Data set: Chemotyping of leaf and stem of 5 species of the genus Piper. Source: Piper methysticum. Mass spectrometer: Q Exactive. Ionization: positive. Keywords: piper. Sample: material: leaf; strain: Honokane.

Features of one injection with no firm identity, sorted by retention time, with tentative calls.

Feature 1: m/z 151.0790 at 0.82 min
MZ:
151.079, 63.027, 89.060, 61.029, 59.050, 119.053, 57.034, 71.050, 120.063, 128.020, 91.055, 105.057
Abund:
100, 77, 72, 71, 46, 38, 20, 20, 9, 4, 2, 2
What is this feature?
Ion C6H15O2S+, likely [M+H]+ of C6H14O2S; structure open. (p = 0.74).
Peak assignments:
  57.034 C3H5O+ (C3H10OS lost)
  59.050 C3H7O+ (C3H8OS lost)
  61.029 C2H5O2+ (C4H10S lost)
  63.027 C2H7S+ (C4H8O2 lost)
  71.050 C4H7O+ (C2H8OS lost)
  89.060 C4H9O2+ (C2H6S lost)
  119.053 C5H11OS+ (CH4O lost)
  151.079 C6H15O2S+ (precursor)

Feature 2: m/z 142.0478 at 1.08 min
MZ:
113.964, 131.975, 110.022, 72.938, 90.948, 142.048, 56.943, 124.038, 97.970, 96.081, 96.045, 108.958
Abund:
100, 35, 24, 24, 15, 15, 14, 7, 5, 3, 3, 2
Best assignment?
Reads as inorganic or metal-containing ion. (p = 0.80)

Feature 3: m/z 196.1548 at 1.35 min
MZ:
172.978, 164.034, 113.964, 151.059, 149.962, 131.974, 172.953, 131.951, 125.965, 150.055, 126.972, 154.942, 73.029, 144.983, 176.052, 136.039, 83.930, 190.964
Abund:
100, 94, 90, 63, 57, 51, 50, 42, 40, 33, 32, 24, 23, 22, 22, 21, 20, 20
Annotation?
Best ion formula, uncertain: C8H22NO4+. This spectrum alone may not be enough to confirm it. Some main peaks are unassigned, so the spectrum may be mixed.

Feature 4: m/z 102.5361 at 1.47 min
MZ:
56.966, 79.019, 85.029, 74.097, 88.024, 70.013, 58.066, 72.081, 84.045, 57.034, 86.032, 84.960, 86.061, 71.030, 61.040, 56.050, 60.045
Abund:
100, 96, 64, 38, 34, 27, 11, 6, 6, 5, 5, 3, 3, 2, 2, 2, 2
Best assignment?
No confident match or formula.

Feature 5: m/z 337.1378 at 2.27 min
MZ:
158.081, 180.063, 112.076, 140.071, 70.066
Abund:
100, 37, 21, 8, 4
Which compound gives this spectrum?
[2M+Na]+ of C7H11NO3; best candidate, uncertain: N-acetylproline, CC(=O)N1CCCC1C(=O)O. Another ion of the same compound would help confirm this. (p = 0.59).
Peak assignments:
  70.066 C4H8N+
  112.076 C6H10NO+
  140.071 C7H10NO2+ (C7H12NNaO4 lost)
  158.081 C7H12NO3+ (C7H10NNaO3 lost)
  180.063 C7H11NNaO3+ (C7H11NO3 lost)

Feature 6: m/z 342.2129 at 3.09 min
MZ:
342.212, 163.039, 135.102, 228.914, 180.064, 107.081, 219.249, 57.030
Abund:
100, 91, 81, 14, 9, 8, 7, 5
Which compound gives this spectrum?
Low-mass fragments fit 135.102 C6H15O3+, 107.081 C3H11N2O2+.

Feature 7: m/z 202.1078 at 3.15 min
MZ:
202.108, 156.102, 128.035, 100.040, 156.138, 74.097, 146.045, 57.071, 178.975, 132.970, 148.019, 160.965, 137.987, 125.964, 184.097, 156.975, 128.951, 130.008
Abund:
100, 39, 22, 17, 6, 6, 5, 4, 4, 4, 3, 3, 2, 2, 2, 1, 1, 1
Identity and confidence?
Ion C9H16NO4+, likely [M+H]+ of C9H15NO4; structure open. (p = 0.82).
Peak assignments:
  57.071 C4H9+ (C5H7NO4 lost)
  74.097 C4H12N+ (C5H4O4 lost)
  100.040 C4H6NO2+ (C5H10O2 lost)
  128.035 C5H6NO3+ (C4H10O lost)
  146.045 C5H8NO4+ (C4H8 lost)
  156.102 C8H14NO2+ (CH2O2 lost)
  184.097 C9H14NO3+ (H2O lost)
  202.108 C9H16NO4+ (precursor)

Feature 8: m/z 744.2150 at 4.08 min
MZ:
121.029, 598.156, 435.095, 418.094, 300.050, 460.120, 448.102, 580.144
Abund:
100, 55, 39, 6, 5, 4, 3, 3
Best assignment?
Tentative formulas, best first: C35H38NO17+ (86% of fragment height). If C35H38NO17+: peaks explained: 598.156 C29H28NO13+, 418.094 C23H16NO7+, 300.050 C15H10NO6+, 121.029 C7H5O2+. Neutral losses: C6H10O4 to 598.156.

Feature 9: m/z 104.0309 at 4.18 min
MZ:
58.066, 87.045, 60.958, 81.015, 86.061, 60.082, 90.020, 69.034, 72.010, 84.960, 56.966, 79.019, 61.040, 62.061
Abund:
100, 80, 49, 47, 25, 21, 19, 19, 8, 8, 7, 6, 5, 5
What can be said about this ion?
No confident match or formula.

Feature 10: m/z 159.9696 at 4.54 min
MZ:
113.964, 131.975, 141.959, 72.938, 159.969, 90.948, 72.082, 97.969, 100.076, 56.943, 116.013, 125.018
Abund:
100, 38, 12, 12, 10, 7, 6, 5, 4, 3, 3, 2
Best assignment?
Reads as inorganic or metal-containing ion. (p = 0.80)

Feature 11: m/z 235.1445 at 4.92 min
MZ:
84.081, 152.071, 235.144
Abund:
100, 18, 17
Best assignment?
Best ion formula, uncertain: C13H19N2O2+. (p = 0.63).
Peak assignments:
  84.081 C5H10N+ (C8H9NO2 lost)
  152.071 C8H10NO2+ (C5H9N lost)
  235.144 C13H19N2O2+ (precursor)

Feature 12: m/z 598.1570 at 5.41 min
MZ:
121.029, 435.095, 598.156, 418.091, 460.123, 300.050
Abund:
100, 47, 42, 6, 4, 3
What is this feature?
Tentative formulas, best first: C29H28NO13+ (97% of fragment height).

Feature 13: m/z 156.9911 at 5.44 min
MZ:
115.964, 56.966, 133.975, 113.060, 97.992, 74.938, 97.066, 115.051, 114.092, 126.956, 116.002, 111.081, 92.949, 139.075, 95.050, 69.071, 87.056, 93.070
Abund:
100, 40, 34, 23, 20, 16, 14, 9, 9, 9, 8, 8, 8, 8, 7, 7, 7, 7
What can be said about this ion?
Unassigned.

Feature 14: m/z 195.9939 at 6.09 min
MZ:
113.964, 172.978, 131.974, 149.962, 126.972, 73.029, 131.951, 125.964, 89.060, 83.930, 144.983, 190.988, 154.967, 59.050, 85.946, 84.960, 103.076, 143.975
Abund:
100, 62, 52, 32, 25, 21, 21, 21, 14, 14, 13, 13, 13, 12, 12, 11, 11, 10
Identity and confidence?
Reads as inorganic or metal-containing ion. (p = 0.80)

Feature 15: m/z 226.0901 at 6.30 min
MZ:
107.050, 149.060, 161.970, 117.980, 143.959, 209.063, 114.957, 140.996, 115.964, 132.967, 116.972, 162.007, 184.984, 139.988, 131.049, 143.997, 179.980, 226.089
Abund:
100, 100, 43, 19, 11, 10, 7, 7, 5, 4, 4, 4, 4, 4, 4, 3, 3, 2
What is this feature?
Neutral losses: NH3 to 209.063. Low-mass fragments fit 107.050 C7H7O+.

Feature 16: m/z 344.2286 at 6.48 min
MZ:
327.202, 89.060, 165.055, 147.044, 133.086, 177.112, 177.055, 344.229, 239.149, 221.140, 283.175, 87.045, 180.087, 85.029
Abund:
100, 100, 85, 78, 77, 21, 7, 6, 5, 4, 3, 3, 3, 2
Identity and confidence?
[M+NH4]+ of C14H30O8, probably heptaethylene glycol, OCCOCCOCCOCCOCCOCCOCCO. Likely class: Organooxygen compounds. (p = 0.84).
Peak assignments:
  89.060 C4H9O2+
  133.086 C6H13O3+
  147.044 C9H7O2+ (C5H27NO6 lost)
  165.055 C9H9O3+ (C5H25NO5 lost)
  177.112 C8H17O4+ (C6H17NO4 lost)
  239.149 C10H23O6+ (C4H11NO2 lost)
  327.202 C14H31O8+ (NH3 lost)
  344.229 C14H34NO8+ (precursor)
Chance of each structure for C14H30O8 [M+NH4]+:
  heptaethylene glycol, OCCOCCOCCOCCOCCOCCOCCO: 84%
  not listed: 16%

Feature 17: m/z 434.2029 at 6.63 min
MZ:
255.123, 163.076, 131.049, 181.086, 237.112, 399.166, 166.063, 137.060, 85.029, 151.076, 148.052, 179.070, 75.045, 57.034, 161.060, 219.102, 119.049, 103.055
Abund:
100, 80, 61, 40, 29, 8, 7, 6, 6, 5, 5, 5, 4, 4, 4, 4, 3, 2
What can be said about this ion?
[M+NH4]+ of C19H28O10; a weak lead is COc1cc(C=CCO)ccc1OC(CO)COC1OC(CO)C(O)C(O)C1O or something close to it. (p = 0.52).
Peak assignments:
  57.034 C3H5O+
  75.045 C3H7O2+
  85.029 C4H5O2+
  131.049 C9H7O+
  137.060 C8H9O2+
  151.076 C9H11O2+
  163.076 C10H11O2+
  179.070 C10H11O3+
  181.086 C10H13O3+
  237.112 C13H17O4+ (C6H15NO6 lost)
  255.123 C13H19O5+ (C6H13NO5 lost)
  399.166 C19H27O9+ (H2O + NH3 lost)
Chance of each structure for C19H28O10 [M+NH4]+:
  COc1cc(C=CCO)ccc1OC(CO)COC1OC(CO)C(O)C(O)C1O: 28%
  COc1cc(C=CCOC(CO)COC2OC(CO)C(O)C(O)C2O)ccc1O: 13%
  not listed: 59%

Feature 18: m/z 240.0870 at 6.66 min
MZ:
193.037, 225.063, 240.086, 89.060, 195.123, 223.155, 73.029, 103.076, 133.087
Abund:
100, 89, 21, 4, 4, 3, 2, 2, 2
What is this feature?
Tentative formulas, best first: C11H14NO5+ (61% of fragment height). Top candidate: [M+H]+ of C11H13NO5.

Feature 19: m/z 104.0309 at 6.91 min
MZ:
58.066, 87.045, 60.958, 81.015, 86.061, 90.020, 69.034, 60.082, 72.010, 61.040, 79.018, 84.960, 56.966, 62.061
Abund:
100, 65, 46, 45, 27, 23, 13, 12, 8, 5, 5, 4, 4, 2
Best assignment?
Unknown.

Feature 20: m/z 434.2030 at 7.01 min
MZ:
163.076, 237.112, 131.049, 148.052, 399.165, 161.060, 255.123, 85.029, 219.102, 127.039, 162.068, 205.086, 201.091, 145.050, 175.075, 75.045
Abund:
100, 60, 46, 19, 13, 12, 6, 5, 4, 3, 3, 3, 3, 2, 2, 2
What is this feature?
[M+NH4]+ of C19H28O10; a weak lead is COc1cc(C=CCO)ccc1OC(CO)COC1OC(CO)C(O)C(O)C1O or something close to it. (p = 0.52).
Peak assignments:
  85.029 C4H5O2+
  131.049 C9H7O+
  148.052 C9H8O2+•
  161.060 C10H9O2+
  163.076 C10H11O2+
  237.112 C13H17O4+ (C6H15NO6 lost)
  255.123 C13H19O5+ (C6H13NO5 lost)
  399.165 C19H27O9+ (H2O + NH3 lost)
Chance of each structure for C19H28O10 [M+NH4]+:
  COc1cc(C=CCO)ccc1OC(CO)COC1OC(CO)C(O)C(O)C1O: 28%
  COc1cc(C=CCOC(CO)COC2OC(CO)C(O)C(O)C2O)ccc1O: 13%
  not listed: 59%

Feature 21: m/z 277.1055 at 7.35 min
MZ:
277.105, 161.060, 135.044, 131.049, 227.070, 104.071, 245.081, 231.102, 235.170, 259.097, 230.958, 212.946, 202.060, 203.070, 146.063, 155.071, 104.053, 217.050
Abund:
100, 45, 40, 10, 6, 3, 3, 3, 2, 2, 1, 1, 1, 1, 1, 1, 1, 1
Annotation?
Tentative formulas, best first: C13H18NaO5+ (56% of fragment height). Low-mass fragments fit 104.071 C4H10NO2+.

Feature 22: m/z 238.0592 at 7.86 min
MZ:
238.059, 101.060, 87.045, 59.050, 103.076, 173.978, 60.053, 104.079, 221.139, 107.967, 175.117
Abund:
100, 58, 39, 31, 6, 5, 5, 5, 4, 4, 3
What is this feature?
Composition C11H9N3NaO2+; not identified further. Another ion of the same compound would help confirm this.

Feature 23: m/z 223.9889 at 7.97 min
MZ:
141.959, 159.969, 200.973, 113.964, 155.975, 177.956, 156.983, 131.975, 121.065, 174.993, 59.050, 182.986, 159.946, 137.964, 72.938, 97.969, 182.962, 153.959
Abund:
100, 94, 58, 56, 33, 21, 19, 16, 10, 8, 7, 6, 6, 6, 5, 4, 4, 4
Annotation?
Reads as inorganic or metal-containing ion. (p = 0.80)

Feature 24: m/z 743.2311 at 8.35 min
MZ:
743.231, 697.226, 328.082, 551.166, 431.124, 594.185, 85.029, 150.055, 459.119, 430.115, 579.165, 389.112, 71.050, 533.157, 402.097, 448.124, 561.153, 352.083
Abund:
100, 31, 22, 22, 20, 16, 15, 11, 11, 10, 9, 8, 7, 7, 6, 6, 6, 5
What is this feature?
Tentative formulas, best first: C35H39N2O16+ (86% of fragment height). Top candidate: [M+H]+ of C35H38N2O16. If C35H39N2O16+: fragments: 697.226 C34H37N2O14+, 579.165 C34H27O9+, 551.166 C28H27N2O10+, 533.157 C28H25N2O9+, 459.119 C25H19N2O7+, 448.124 C21H22NO10+, 431.124 C24H19N2O6+, 430.115 C21H20NO9+, 402.097 C23H16NO6+, 352.083 C19H14NO6+, 328.082 C17H14NO6+, 150.055 C8H8NO2+, 85.029 C4H5O2+, 71.050 C4H7O+. Neutral losses: CH2O2 to 697.226.

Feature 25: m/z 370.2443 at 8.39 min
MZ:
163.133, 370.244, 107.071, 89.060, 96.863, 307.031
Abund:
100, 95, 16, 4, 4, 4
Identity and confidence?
Tentative formulas, best first: C16H36NO8+ (80% of fragment height). If C16H36NO8+: fragment formulas: 163.133 C8H19O3+, 107.071 C4H11O3+, 89.060 C4H9O2+.
